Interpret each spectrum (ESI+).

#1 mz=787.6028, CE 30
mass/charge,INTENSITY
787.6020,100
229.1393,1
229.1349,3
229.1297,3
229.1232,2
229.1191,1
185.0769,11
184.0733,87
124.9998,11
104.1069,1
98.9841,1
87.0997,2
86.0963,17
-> Composition C44H85NO8P+; not identified further. What was isolated is the M+1 isotope of that ion.

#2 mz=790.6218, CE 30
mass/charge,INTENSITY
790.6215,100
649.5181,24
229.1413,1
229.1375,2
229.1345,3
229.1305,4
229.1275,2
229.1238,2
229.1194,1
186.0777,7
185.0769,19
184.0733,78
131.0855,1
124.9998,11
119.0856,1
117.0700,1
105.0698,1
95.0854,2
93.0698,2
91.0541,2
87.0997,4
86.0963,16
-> Likely the lipid PC 36:1 (C44H86NO8P, [M+H]+). What was isolated is the M+2 isotope of that ion.

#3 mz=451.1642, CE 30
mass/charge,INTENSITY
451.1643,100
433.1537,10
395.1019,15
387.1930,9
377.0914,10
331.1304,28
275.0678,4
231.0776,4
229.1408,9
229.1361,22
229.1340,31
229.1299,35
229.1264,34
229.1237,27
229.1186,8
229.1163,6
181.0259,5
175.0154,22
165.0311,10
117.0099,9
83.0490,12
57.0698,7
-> Mass differences fit H2O to 433.1537, C4H8 to 395.1019. By mass alone: 83.0490 C5H7O+, 57.0698 C4H9+. No formula scored well. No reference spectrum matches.

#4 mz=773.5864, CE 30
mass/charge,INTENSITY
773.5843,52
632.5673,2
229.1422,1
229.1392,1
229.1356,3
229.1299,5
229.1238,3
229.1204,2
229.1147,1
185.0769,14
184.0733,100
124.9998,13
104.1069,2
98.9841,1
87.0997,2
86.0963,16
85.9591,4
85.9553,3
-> Best ion formula, uncertain: C43H83NO8P+.

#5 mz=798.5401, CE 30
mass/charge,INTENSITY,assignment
798.5374,100,C42H82KNO8P+ (precursor)
739.4656,5,C39H73KO8P+ (C3H9N lost)
577.5190,1,
229.1793,1,
229.1299,18,
229.0870,1,
184.0733,55,
162.9557,8,C2H5KO4P+
136.0618,25,
124.9998,7,
86.0963,17,C5H12N+
-> Likely the lipid PC 34:1 (C42H82NO8P, [M+K]+). Another ion of the same compound would help confirm this.

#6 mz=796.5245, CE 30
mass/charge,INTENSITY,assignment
796.5242,87,C42H80KNO8P+ (precursor)
782.5668,4,
737.4515,7,C39H71KO8P+ (C3H9N lost)
655.5634,11,
229.1648,5,
229.1426,15,
229.1369,19,
229.1326,26,
229.1198,17,
184.0732,100,
162.9558,10,C2H5KO4P+
146.9819,8,
124.9998,11,
86.0963,29,C5H12N+
-> Likely the lipid PC 34:2 (C42H80NO8P, [M+K]+). Another ion of the same compound would help confirm this.

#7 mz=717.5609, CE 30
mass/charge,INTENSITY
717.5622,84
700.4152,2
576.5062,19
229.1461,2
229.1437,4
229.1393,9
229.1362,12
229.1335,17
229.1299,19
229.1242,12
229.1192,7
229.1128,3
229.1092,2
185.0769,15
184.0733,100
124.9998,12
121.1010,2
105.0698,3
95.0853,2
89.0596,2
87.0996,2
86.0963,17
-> Likely the lipid PC O-32:2 (C40H78NO7P, [M+H]+). What was isolated is the M+1 isotope of that ion.

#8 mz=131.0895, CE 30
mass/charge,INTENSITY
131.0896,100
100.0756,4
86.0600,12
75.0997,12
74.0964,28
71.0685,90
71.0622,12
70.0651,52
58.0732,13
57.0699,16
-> Mass differences fit C2H4O2 to 71.0685. By mass alone: 57.0699 C4H9+. No formula scored well. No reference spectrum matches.

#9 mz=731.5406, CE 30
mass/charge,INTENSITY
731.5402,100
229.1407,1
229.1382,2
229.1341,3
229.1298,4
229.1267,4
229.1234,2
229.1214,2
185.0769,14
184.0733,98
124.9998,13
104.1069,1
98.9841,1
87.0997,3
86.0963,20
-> Composition C40H77NO8P+; not identified further. Likely class: Glycerophospholipids. What was isolated is the M+1 isotope of that ion.

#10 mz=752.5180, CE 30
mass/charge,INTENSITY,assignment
752.5187,100,C40H76NNaO8P+ (precursor)
693.4444,4,C37H67NaO8P+ (C3H9N lost)
569.4534,12,
547.4706,7,
229.1558,5,C14H22NaO+
229.1301,40,
184.0733,19,
146.9818,19,C2H5NaO4P+
86.0963,10,C5H12N+
-> C40H76NNaO8P+; most likely C40H76NO8P as [M+Na]+. No structure assigned. Another ion of the same compound would help confirm this.

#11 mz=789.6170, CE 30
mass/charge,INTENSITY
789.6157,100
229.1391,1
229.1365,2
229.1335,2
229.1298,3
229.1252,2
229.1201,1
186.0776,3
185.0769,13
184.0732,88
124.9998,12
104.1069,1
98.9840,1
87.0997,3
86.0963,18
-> Likely the lipid PC 36:1 (C44H86NO8P, [M+H]+). What was isolated is the M+1 isotope of that ion.

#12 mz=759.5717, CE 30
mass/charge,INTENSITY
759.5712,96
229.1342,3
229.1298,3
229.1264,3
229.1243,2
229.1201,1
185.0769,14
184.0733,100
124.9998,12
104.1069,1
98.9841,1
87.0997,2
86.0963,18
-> [M+H]+ of PC 34:2, C42H80NO8P. What was isolated is the M+1 isotope of that ion.

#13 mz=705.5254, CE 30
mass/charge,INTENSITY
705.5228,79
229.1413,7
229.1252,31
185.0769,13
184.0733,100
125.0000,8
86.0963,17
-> [M+H]+ of PC 30:1, C38H74NO8P. What was isolated is the M+1 isotope of that ion.

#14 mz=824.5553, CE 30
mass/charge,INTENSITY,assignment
824.5528,100,C44H84KNO8P+ (precursor)
765.4801,6,C41H75KO8P+ (C3H9N lost)
229.1556,4,
229.1364,16,
229.1340,28,
229.1297,31,
229.1264,29,
229.1190,8,
229.1002,3,C18H13+
184.0733,43,
162.9557,9,C2H5KO4P+
124.9997,5,
-> Likely the lipid PC 36:2 (C44H84NO8P, [M+K]+). Another ion of the same compound would help confirm this.

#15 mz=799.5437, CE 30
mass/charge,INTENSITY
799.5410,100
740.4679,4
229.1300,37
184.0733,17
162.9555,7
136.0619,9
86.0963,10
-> By mass alone: 136.0619 C5H6N5+, 86.0963 C5H12N+. Possible markers: 136.0619 (protonated adenine). No formula scored well. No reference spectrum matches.

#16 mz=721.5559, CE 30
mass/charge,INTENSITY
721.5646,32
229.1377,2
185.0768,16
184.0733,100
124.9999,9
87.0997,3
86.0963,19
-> Composition C39H79NO8P+; not identified further. What was isolated is the M+1 isotope of that ion.

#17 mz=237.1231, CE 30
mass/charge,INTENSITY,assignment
237.1232,14,C12H17N2O3+ (precursor)
229.1414,2,
229.1353,11,
229.1298,16,
229.1253,12,
229.1192,4,
120.0807,100,C8H10N+ (C4H7NO3 lost)
103.0542,2,
-> C12H17N2O3+; most likely C12H16N2O3 as [M+H]+. No structure assigned.

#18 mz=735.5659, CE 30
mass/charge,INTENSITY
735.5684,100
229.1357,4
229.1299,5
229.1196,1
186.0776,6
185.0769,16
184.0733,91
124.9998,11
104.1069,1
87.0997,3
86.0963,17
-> By mass alone: 86.0963 C5H12N+. Ranked ion formulas (unconfirmed): C39H80N2O8P+ (87% of fragment height). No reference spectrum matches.

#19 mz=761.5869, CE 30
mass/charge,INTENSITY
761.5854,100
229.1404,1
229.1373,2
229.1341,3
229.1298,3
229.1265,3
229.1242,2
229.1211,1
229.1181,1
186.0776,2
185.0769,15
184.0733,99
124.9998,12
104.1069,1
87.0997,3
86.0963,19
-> Likely the lipid PC 34:1 (C42H82NO8P, [M+H]+). What was isolated is the M+1 isotope of that ion.

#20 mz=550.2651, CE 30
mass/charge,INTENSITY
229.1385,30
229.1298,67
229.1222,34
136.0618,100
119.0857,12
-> By mass alone: 136.0618 C5H6N5+, 119.0857 C9H11+. Possible markers: 136.0618 (protonated adenine). No formula scored well. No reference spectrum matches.

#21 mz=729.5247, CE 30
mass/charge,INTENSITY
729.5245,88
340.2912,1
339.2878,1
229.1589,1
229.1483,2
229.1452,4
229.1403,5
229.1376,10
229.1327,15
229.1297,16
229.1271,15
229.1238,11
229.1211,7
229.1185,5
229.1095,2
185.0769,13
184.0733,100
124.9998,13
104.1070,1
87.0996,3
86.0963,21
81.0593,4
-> Likely the lipid PC 32:3 (C40H74NO8P, [M+H]+). What was isolated is the M+1 isotope of that ion.

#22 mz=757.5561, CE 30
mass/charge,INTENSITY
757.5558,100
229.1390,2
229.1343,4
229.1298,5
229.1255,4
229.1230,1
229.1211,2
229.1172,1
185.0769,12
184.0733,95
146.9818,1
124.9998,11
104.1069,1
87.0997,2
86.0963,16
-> [M+H]+ of PC 34:3, C42H78NO8P. What was isolated is the M+1 isotope of that ion.
